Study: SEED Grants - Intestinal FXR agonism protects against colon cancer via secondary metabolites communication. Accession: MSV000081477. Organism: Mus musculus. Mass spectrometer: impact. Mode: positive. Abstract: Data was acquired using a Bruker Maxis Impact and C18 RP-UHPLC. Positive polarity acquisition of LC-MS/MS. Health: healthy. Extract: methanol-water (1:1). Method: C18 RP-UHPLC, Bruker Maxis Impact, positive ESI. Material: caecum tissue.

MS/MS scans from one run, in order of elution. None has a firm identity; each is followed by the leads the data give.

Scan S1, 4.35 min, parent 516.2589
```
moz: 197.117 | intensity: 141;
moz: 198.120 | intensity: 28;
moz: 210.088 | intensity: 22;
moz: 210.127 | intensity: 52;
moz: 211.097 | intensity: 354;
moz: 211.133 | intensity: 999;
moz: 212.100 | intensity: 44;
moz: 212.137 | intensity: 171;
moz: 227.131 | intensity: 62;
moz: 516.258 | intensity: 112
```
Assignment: Ion formula probably C28H38NO8+. A better scan would help confirm this. Confidence 0.65.
Fragment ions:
  197.117 C11H17O3+
  210.127 C15H16N+
  211.097 C11H15O4+
  211.133 C12H19O3+
  516.258 C28H38NO8+ precursor

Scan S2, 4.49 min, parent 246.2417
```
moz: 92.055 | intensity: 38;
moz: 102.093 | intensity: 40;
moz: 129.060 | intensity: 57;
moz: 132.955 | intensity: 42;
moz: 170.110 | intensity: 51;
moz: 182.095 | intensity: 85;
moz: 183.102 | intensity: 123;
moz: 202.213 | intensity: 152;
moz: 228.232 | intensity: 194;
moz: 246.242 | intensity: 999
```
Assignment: Ion C14H32NO2+, likely [M+H]+ of C14H31NO2; structure open.

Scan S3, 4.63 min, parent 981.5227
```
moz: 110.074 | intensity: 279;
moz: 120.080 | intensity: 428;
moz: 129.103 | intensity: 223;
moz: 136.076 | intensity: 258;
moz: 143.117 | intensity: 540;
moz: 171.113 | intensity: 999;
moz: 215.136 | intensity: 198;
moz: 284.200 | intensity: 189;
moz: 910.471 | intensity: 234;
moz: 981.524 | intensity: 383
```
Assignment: Fragments with one fitting formula: 129.103 C6H13N2O+, 120.080 C8H10N+. Possible markers: 120.080 (phenylalanine immonium). Formula: undetermined. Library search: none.

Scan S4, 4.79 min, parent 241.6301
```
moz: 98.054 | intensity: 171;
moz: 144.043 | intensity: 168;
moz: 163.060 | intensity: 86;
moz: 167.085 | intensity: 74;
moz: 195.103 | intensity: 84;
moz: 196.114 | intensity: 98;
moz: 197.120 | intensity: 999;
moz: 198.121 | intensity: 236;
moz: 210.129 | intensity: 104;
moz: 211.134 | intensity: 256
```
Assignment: Formula: undetermined. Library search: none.

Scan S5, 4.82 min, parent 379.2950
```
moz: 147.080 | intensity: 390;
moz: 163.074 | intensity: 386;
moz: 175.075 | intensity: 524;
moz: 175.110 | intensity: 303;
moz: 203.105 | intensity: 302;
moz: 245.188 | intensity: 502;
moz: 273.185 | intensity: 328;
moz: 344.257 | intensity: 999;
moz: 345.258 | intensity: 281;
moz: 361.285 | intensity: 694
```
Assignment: Ion formula probably C22H39N2O3+. Confidence 0.54.
Fragment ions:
  147.080 C10H11O+
  163.074 C10H11O2+
  175.075 C11H11O2+
  175.110 C12H15O+
  203.105 C13H15O2+
  245.188 C17H25O+
  344.257 C22H34NO2+
  361.285 C22H37N2O2+

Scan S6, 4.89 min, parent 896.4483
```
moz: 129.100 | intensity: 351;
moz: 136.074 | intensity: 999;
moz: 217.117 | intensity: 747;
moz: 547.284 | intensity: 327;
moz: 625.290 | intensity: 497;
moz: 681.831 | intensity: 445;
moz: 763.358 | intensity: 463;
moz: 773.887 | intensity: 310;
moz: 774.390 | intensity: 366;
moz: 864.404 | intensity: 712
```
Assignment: Formula: undetermined. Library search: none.

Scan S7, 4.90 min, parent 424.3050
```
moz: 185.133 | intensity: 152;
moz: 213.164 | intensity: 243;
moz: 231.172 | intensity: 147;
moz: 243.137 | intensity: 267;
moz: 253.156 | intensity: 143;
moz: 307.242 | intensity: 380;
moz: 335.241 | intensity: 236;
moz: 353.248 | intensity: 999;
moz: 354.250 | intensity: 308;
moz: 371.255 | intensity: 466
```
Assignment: [M+NH4]+ of C24H38O5; best candidate, uncertain: 3-alpha-7-beta-12-keto, CC(CCC(=O)O)C1CCC2C3C(O)CC4CC(O)CCC4(C)C3CC(=O)C12C. Likely class: Steroids and steroid derivatives. Confidence 0.58.
Structure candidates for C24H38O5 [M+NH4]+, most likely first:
  3-alpha-7-beta-12-keto, CC(CCC(=O)O)C1CCC2C3C(O)CC4CC(O)CCC4(C)C3CC(=O)C12C 0.58
  7-Ketodeoxycholic acid, CC(CCC(=O)O)C1CCC2C3C(=O)CC4CC(O)CCC4(C)C3CC(O)C12C 0.06
  other 0.36
Fragment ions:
  185.133 C14H17+
  213.164 C16H21+
  231.172 C16H23O+
  307.242 C23H31+
  353.248 C24H33O2+
  371.255 C24H35O3+

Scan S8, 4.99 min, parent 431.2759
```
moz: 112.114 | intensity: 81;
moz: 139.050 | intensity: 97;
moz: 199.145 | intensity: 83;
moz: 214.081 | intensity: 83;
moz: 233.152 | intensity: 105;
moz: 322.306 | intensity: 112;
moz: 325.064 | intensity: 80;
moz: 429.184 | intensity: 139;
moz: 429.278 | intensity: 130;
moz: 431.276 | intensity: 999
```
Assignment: The ion is C24H40NaO5+. A better scan would help confirm this.

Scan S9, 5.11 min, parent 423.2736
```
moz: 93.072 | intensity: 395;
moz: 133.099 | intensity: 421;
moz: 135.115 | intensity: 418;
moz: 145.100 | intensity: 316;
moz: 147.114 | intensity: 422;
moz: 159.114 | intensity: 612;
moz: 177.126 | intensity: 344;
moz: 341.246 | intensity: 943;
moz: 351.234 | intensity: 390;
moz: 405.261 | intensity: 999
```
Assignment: Ion C24H39O6+, likely [M+H]+ of C24H38O6; structure open. Confidence 0.88.
Fragment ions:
  145.100 C11H13+
  177.126 C12H17O+
  341.246 C23H33O2+
  405.261 C24H37O5+

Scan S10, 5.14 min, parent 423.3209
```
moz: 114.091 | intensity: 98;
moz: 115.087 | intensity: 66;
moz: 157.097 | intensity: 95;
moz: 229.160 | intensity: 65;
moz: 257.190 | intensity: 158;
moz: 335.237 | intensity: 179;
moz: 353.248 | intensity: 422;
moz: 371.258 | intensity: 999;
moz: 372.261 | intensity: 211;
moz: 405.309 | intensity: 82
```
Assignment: Fragments with one fitting formula: 115.087 C5H11N2O+. Formula: undetermined. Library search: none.

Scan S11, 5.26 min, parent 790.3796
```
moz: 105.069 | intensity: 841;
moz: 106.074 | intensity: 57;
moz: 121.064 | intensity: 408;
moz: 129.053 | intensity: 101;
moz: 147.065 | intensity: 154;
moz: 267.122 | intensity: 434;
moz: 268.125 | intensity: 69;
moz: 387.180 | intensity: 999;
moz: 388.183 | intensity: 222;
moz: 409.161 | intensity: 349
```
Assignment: Ion formula probably C44H56NO12+. Another ion of the same compound would help confirm this. Confidence 0.63.
Fragment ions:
  105.069 C8H9+
  121.064 C8H9O+
  129.053 C6H9O3+
  147.065 C6H11O4+
  267.122 C14H19O5+
  387.180 C22H27O6+
  409.161 C24H25O6+

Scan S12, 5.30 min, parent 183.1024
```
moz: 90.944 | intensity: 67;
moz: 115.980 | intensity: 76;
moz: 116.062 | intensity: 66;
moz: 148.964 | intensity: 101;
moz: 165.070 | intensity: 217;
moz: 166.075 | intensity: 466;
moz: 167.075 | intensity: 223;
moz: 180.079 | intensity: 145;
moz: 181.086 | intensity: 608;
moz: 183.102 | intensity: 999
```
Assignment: Ion formula probably C10H15O3+. Possibly formed in the source.

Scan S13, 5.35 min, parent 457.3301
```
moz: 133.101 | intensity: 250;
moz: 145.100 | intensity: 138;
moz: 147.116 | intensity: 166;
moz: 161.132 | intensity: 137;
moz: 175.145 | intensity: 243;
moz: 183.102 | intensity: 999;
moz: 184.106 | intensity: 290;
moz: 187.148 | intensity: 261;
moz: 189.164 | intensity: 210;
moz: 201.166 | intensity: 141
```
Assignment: Ion formula probably C29H45O4+. Confidence 0.54.
Structure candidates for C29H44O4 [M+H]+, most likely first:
  30-Norhederagenin, C=C1CCC2(C(=O)O)CCC3(C)C(=CCC4C5(C)CCC(O)C(C)(CO)C5CCC43C)C2C1 0.31
  other 0.69
Fragment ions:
  133.101 C10H13+
  145.100 C11H13+
  147.116 C11H15+
  161.132 C12H17+
  183.102 C10H15O3+
  187.148 C14H19+
  189.164 C14H21+

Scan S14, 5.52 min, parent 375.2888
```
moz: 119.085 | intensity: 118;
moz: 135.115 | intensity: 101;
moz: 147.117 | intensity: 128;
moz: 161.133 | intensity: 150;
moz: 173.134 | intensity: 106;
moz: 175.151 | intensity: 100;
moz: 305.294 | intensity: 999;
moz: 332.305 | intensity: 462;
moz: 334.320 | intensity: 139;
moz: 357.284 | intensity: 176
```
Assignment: Ion formula probably C24H39O3+. Much of the strong signal is not assigned to this ion.

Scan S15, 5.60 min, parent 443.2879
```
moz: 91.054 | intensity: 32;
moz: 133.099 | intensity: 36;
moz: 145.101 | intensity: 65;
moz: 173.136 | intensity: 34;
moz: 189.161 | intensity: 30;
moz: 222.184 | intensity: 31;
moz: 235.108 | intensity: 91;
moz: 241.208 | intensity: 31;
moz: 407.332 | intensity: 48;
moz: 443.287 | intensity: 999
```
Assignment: Ion formula probably C24H40N2NaO4+. Another ion of the same compound would help confirm this. Confidence 0.69.
Fragment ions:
  91.054 C7H7+
  145.101 C11H13+
  443.287 C24H40N2NaO4+ precursor

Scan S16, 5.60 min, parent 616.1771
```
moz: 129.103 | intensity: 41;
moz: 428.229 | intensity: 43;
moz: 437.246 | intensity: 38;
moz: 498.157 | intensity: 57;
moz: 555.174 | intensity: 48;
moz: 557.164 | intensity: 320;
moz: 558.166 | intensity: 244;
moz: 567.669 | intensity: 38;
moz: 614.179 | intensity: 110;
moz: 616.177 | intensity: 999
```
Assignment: Fragments with one fitting formula: 129.103 C6H13N2O+. Formula: undetermined. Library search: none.

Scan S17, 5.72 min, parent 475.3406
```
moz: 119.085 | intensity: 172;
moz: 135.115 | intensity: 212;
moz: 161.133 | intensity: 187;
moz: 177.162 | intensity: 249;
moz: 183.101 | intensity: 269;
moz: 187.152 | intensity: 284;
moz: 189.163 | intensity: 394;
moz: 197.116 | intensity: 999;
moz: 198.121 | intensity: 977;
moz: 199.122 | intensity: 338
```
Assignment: Ion formula probably C29H47O5+. Much of the strong signal is not assigned to this ion.

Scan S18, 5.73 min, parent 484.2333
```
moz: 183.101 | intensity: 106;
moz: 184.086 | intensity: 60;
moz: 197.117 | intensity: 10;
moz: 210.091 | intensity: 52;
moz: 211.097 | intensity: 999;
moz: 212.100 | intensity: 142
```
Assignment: Tentatively CN(C(=O)Oc1cccc(-c2ccc(N3CCOCC3)cc2)c1)C1(c2ccnc(C#N)n2)CCCC1 or a related isomer (C28H29N5O3, [M+H]+). Confidence 0.51.
Fragment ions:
  183.101 C10H15O3+
  184.086 C11H10N3+
  210.091 C14H12NO+
  211.097 C12H11N4+

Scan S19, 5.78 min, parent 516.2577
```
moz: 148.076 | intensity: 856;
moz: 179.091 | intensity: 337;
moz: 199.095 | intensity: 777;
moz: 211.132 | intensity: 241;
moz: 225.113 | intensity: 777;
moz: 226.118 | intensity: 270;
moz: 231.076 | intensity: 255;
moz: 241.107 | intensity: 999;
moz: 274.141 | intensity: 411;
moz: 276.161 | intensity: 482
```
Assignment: Formula: undetermined. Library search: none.

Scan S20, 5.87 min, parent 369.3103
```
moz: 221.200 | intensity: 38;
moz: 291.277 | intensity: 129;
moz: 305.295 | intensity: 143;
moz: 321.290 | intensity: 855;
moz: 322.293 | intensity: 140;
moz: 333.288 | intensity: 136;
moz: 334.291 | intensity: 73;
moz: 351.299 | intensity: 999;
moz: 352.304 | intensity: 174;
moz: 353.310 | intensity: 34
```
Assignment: Ion C21H41N2O3+, likely [M+H]+ of C21H40N2O3; structure open. Confidence 0.82.
Fragment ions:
  291.277 C19H35N2+
  305.295 C20H37N2+
  321.290 C20H37N2O+
  333.288 C21H37N2O+
  351.299 C21H39N2O2+

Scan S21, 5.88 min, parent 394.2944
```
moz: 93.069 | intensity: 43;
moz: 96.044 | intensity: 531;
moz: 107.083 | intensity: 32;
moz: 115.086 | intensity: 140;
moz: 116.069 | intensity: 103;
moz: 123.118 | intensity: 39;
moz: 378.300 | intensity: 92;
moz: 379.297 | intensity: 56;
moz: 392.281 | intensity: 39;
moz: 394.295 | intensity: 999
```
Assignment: Ion formula probably C23H40NO4+. A better scan would help confirm this. Confidence 0.78.
Fragment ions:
  93.069 C7H9+
  96.044 C5H6NO+
  394.295 C23H40NO4+ precursor

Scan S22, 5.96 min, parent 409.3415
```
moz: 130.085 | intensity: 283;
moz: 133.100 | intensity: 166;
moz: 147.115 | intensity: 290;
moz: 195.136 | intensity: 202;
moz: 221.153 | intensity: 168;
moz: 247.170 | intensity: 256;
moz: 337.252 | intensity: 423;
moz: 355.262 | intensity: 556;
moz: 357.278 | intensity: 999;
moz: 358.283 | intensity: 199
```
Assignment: Ion formula probably C24H45N2O3+.

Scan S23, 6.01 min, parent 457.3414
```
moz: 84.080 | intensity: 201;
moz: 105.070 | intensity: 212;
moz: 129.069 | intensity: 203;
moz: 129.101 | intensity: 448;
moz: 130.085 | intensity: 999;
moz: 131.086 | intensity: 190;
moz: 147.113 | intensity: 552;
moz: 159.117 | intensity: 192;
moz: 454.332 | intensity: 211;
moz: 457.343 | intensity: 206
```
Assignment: Tentatively the lipid FA 22:6 amide of lysine (C28H44N2O3, [M+H]+). Confidence 0.57.
Fragment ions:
  84.080 C5H10N+
  105.070 C8H9+
  129.069 C10H9+
  129.101 C6H13N2O+
  130.085 C6H12NO2+
  147.113 C6H15N2O2+
  159.117 C12H15+

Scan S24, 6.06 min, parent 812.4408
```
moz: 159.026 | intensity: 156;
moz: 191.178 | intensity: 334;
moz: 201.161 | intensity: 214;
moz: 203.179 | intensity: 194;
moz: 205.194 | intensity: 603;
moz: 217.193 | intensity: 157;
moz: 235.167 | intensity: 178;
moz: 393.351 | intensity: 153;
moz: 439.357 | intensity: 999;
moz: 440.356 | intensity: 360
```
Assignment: Tentatively Betavulgaroside IV, CC1(C)CCC2(C(=O)O)CCC3(C)C(=CCC4C5(C)CCC(OC6OC(C(=O)O)C(O)C(OC(OCC(=O)O)C(O)C(=O)O)C6O)C(C)(C)C5CCC43C)C2C1 or a related isomer (C41H62O15, [M+NH4]+). Likely class: Prenol lipids. Confidence 0.51.
Structure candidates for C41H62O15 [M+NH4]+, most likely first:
  Betavulgaroside IV, CC1(C)CCC2(C(=O)O)CCC3(C)C(=CCC4C5(C)CCC(OC6OC(C(=O)O)C(O)C(OC(OCC(=O)O)C(O)C(=O)O)C6O)C(C)(C)C5CCC43C)C2C1 0.43
  CC1C(OC2OC(C(=O)O)C(O)C(O)C2OC2OC(C(=O)O)C(O)C(O)C2O)CCC2(C)C1CCC1(C)C2CC=C2C3CC(C)(C(=O)O)CCC3(C)CCC21C 0.07
  other 0.50
Fragment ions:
  191.178 C14H23+
  201.161 C15H21+
  203.179 C15H23+
  205.194 C15H25+
  217.193 C16H25+
  235.167 C15H23O2+
  393.351 C29H45+
  439.357 C30H47O2+

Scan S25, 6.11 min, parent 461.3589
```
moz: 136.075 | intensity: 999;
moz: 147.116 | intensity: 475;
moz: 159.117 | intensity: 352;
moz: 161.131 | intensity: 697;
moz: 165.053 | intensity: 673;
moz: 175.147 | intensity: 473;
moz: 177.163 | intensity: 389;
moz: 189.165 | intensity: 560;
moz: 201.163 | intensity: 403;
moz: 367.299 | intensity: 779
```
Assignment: Fragments with one fitting formula: 161.131 C12H17+, 159.117 C12H15+, 147.116 C11H15+. Formula: undetermined. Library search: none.

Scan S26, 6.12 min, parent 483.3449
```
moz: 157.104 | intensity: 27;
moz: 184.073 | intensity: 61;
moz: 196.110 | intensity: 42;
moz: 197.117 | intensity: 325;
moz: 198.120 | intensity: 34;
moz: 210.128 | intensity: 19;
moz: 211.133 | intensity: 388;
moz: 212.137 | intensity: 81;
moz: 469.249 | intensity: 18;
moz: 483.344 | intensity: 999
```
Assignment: Ion formula probably C29H48NaO4+. A better scan would help confirm this. Confidence 0.67.
Fragment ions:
  197.117 C11H17O3+
  211.133 C12H19O3+
  483.344 C29H48NaO4+ precursor

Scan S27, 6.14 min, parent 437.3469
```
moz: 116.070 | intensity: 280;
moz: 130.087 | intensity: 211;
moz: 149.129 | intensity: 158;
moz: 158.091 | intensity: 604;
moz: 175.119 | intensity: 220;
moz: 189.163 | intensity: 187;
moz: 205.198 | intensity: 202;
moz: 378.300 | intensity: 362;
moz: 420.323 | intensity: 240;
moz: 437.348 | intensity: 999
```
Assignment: Probably FA 18:2 amide of arginine, C24H44N4O3, as [M+H]+. Confidence 0.72.
Fragment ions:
  116.070 C5H10NO2+
  149.129 C6H17N2O2+
  158.091 C6H12N3O2+
  189.163 C14H21+
  378.300 C23H40NO3+
  420.323 C24H42N3O3+
  437.348 C24H45N4O3+ precursor

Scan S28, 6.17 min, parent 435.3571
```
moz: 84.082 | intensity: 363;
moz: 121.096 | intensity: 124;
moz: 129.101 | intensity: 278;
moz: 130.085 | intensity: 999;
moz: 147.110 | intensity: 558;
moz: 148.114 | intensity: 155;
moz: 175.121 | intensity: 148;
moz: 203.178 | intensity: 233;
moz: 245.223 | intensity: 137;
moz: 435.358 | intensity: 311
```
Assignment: Ion C26H47N2O3+, likely [M+H]+ of C26H46N2O3; structure open. Likely class: Carboxylic acids and derivatives. Confidence 0.77.
Fragment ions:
  121.096 C4H13N2O2+
  129.101 C6H13N2O+
  130.085 C6H12NO2+
  203.178 C15H23+
  245.223 C13H29N2O2+
  435.358 C26H47N2O3+ precursor

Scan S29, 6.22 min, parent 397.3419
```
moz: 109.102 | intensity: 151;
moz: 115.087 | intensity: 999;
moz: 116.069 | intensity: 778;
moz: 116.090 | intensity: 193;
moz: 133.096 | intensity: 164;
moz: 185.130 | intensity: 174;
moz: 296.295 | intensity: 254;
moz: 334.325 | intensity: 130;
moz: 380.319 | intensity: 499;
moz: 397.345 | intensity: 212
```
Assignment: Probably FA 18:1 amide of ornithine, C23H44N2O3, as [M+H]+. A better scan would help confirm this. Confidence 0.71.
Fragment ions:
  115.087 C5H11N2O+
  116.069 C5H10NO2+
  133.096 C5H13N2O2+
  296.295 C19H38NO+
  397.345 C23H45N2O3+ precursor

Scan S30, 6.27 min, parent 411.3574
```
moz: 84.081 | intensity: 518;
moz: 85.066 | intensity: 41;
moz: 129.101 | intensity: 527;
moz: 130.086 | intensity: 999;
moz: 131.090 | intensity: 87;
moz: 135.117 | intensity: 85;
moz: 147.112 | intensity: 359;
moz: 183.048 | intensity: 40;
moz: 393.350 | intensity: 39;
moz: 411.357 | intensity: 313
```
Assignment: Probably FA 18:1 amide of lysine, C24H46N2O3, as [M+H]+. Confidence 0.75.
Fragment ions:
  84.081 C5H10N+
  129.101 C6H13N2O+
  130.086 C6H12NO2+
  135.117 C10H15+
  147.112 C6H15N2O2+
  411.357 C24H47N2O3+ precursor

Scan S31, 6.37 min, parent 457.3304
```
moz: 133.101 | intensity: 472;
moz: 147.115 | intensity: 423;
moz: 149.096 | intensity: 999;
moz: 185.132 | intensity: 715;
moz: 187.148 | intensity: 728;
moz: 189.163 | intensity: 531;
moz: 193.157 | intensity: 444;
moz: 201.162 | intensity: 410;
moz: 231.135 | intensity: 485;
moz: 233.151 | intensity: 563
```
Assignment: Ion C29H45O4+, likely [M+H]+ of C29H44O4; structure open. Confidence 0.83.
Structure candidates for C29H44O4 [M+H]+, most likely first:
  30-Norhederagenin, C=C1CCC2(C(=O)O)CCC3(C)C(=CCC4C5(C)CCC(O)C(C)(CO)C5CCC43C)C2C1 0.11
  CC(C)=CCCC1=C2C(CC3(C)C2CC(O)C2C4(C)CCC(O)C(C)C4CCC23C)OC1=O 0.04
  other 0.85
Fragment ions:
  133.101 C10H13+
  147.115 C11H15+
  149.096 C10H13O+
  185.132 C14H17+
  187.148 C14H19+
  189.163 C14H21+
  193.157 C13H21O+
  201.162 C15H21+
  233.151 C15H21O2+

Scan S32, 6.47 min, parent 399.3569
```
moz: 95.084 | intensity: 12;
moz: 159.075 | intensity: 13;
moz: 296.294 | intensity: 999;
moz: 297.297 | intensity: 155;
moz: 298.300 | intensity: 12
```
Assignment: [M+H]+ of C23H46N2O3; probably pendecamaine, CCCCCCCCCCCCCCCC(=O)NCCC[N+](C)(C)CC(=O)[O-] or a near isomer. Likely class: Carboxylic acids and derivatives. Confidence 0.80.
Structure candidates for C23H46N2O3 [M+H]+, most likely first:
  pendecamaine, CCCCCCCCCCCCCCCC(=O)NCCC[N+](C)(C)CC(=O)[O-] 0.80
  other 0.20
Fragment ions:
  296.294 C19H38NO+

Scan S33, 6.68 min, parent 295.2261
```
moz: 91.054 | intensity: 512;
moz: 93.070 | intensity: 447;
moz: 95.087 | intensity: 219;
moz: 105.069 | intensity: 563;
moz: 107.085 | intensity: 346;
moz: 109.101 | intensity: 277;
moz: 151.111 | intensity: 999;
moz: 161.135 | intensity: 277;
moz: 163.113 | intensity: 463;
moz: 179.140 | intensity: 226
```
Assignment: Ion C18H31O3+, likely [M+H]+ of C18H30O3; structure open. Confidence 0.79.
Fragment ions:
  91.054 C7H7+
  93.070 C7H9+
  105.069 C8H9+
  107.085 C8H11+
  109.101 C8H13+
  151.111 C10H15O+

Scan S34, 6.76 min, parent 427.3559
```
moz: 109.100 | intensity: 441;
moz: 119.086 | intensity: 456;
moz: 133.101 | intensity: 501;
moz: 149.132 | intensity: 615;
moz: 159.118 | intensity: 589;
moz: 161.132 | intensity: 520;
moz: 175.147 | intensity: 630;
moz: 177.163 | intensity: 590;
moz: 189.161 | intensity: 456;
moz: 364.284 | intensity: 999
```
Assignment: The ion is C29H47O2+. Confidence 1.00.
Fragment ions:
  109.100 C8H13+
  119.086 C9H11+
  133.101 C10H13+
  149.132 C11H17+
  161.132 C12H17+
  175.147 C13H19+
  177.163 C13H21+
